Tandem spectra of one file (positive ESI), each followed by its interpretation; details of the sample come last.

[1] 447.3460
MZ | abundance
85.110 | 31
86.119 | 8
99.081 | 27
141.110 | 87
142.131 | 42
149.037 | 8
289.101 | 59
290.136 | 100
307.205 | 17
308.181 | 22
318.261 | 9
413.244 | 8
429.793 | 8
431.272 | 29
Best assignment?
Tentative composition C28H47O4+. Much of the strong signal is not assigned to this ion. RT = 20.1 min

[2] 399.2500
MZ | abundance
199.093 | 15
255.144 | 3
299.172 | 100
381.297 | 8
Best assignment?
The ion is C18H40O7P+. This scan alone may not settle the call. Much of the strong signal is not assigned to this ion. RT = 20.9 min

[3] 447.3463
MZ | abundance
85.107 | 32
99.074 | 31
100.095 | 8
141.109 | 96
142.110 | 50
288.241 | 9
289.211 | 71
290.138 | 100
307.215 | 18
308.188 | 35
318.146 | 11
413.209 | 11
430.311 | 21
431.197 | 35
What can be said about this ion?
Tentative composition C28H47O4+. Much of the strong signal is not assigned to this ion. RT = 21.0 min

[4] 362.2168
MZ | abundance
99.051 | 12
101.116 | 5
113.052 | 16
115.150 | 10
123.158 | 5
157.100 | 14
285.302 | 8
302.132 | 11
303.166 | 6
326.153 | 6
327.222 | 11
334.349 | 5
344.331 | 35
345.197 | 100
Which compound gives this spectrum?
The ion is C17H32NO7+. This scan alone may not settle the call. RT = 21.0 min

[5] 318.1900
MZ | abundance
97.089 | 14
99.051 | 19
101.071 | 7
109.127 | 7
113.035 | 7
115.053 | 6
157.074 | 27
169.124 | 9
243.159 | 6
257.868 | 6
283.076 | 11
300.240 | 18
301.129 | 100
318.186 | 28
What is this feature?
The ion is C15H28NO6+. This scan alone may not settle the call. Much of the strong signal is not assigned to this ion. RT = 21.1 min

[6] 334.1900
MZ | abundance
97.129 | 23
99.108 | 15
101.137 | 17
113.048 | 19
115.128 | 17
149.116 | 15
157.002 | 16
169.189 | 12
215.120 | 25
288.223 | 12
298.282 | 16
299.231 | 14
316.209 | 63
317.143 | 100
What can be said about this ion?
Formula: undetermined. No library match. RT = 21.2 min

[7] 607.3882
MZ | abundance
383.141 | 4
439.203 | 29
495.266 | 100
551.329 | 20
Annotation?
Ion C38H56O4P+, likely [M+H]+ of C38H55O4P; structure open. Likely class: Organic phosphoric acids and derivatives. RT = 21.2 min.
Structure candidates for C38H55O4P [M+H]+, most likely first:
- CC(C)(C)c1ccc(OP(=O)(Oc2ccc(C(C)(C)C)cc2C(C)(C)C)Oc2ccc(C(C)(C)C)cc2C(C)(C)C)cc1 (in silico) (0.16)
- (2-tert-butylphenyl) bis(2,4-ditert-butylphenyl) phosphate, CC(C)(C)c1ccc(OP(=O)(Oc2ccccc2C(C)(C)C)Oc2ccc(C(C)(C)C)cc2C(C)(C)C)c(C(C)(C)C)c1 (0.04)
- other (0.80)
Peak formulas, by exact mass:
- m/z 551.329 C34H48O4P+ (loss of C4H8)
- m/z 495.266 C30H40O4P+
- m/z 439.203 C26H32O4P+

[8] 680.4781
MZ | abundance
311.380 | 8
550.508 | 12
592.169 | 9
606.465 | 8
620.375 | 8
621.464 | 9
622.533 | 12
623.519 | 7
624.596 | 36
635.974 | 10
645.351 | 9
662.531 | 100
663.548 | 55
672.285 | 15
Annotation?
Tentative composition C42H67NO4P+. This ion alone may not settle the call. RT = 21.3 min

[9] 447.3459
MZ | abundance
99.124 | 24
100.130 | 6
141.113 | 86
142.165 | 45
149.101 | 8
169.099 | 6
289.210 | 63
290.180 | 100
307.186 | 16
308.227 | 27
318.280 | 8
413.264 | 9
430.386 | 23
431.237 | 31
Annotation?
Tentative composition C28H47O4+. Much of the strong signal is not assigned to this ion. RT = 21.4 min

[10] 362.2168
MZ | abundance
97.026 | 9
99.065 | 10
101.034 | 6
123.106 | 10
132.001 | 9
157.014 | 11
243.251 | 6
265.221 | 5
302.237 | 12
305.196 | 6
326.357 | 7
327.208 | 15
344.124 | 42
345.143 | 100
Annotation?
The ion is C17H32NO7+. This scan alone may not settle the call. RT = 21.8 min

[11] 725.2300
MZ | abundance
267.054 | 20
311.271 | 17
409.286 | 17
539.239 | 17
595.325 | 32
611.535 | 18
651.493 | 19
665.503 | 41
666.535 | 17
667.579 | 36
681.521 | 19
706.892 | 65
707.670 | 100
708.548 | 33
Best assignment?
Tentative composition C33H41O18+. This scan alone may not settle the call. RT = 21.8 min

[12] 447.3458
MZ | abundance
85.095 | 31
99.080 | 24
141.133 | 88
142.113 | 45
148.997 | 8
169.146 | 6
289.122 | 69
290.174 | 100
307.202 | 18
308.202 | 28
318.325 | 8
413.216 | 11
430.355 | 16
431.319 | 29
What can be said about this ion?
Tentative composition C28H47O4+. Much of the strong signal is not assigned to this ion. RT = 22.2 min

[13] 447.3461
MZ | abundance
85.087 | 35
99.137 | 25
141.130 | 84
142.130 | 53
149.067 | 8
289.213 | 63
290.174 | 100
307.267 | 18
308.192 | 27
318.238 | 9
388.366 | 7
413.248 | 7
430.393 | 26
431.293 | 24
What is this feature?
Tentative composition C28H47O4+. Much of the strong signal is not assigned to this ion. RT = 22.7 min

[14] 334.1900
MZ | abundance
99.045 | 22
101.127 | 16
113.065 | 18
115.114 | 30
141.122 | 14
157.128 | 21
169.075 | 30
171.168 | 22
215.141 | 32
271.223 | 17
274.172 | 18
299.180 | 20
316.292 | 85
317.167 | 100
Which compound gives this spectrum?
Small ions: 99.045 C5H7O2+. Formula: undetermined. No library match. RT = 23.1 min

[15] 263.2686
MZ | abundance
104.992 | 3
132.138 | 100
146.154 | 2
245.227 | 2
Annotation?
Tentative composition C14H35N2O2+. RT = 23.2 min.
Peak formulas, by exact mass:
- m/z 132.138 C7H18NO+

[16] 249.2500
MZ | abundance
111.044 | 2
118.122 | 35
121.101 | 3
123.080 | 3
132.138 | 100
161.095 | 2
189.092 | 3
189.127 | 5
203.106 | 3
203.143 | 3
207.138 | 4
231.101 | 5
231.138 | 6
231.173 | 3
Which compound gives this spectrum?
Formula: undetermined. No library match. RT = 24.4 min

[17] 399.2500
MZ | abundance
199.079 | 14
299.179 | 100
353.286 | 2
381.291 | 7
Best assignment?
Likely Tri(butoxyethyl)phosphate, CCCCOCCOP(=O)(OCCOCCCC)OCCOCCCC (C18H39O7P, [M+H]+). Likely class: Organic phosphoric acids and derivatives. This scan alone may not settle the call. RT = 25.1 min.
Structure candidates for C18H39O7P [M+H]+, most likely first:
- Tri(butoxyethyl)phosphate, CCCCOCCOP(=O)(OCCOCCCC)OCCOCCCC (0.85)
- other (0.15)
Peak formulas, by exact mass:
- m/z 299.179 C16H28O3P+

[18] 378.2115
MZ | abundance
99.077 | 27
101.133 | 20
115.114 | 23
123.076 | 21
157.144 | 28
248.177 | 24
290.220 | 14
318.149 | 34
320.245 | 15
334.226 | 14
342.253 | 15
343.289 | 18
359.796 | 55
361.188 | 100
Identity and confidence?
Tentative composition C17H32NO8+. This scan alone may not settle the call. RT = 25.3 min

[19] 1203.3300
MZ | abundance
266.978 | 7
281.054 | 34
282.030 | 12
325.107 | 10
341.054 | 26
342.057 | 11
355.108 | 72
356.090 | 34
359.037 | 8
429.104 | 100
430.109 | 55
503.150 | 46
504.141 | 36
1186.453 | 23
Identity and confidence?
Reads as siloxane background ion. This scan alone may not settle the call. RT = 25.9 min

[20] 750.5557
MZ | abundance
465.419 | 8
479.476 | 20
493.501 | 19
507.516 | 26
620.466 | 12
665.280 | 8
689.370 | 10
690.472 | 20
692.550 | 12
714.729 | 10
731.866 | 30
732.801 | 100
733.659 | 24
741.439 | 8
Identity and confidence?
Tentative composition C45H78NNaO4P+. RT = 26.2 min

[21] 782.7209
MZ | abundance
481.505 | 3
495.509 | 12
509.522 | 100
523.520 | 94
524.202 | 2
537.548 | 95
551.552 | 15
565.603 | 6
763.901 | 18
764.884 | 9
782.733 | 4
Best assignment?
The ion is C48H96NO6+. RT = 27.5 min

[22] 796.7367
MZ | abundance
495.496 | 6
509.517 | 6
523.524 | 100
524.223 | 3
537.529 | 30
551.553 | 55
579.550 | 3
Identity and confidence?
The ion is C49H98NO6+. This scan alone may not settle the call. Much of the strong signal is not assigned to this ion. RT = 27.9 min

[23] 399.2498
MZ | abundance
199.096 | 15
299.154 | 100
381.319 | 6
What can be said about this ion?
The ion is C18H40O7P+. This scan alone may not settle the call. Much of the strong signal is not assigned to this ion. RT = 31.3 min

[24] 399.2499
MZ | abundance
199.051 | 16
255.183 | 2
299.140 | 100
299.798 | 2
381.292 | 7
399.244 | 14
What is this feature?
The ion is C18H40O7P+. This scan alone may not settle the call. Much of the strong signal is not assigned to this ion. RT = 32.1 min

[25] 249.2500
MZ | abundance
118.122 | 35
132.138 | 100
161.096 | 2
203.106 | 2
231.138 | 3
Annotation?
Formula: undetermined. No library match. RT = 33.9 min

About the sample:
Acquired on: LTQ Velos ETD
Run type: blank
Method: LC-MS/MS lipidomics, positive mode
Dataset: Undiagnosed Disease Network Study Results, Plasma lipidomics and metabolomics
